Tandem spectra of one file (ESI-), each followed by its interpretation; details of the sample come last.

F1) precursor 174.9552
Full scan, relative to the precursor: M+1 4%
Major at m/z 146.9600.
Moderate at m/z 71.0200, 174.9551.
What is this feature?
Reads as inorganic or metal-containing ion. This scan alone may not settle the call. RT = 905 s Collision energy 21.5.

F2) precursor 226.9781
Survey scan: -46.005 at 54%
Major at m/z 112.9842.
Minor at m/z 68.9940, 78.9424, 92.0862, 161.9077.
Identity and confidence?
Reads as inorganic or metal-containing ion. RT = 906 s Collision energy 21.5.

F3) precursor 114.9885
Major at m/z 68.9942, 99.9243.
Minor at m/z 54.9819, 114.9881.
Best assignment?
Reads as inorganic or metal-containing ion. This scan alone may not settle the call. The spectrum may be mixed. RT = 906 s Collision energy 21.5.

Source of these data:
Sample origin: Solanum lycopersicum
Acquired on: Thermo Q Exactive Plus Orbitrap
Material: roots
Method: C30 reversed phase, negative mode
Strain: Moneymaker
Treatment: control (no waterlogging)
Extract: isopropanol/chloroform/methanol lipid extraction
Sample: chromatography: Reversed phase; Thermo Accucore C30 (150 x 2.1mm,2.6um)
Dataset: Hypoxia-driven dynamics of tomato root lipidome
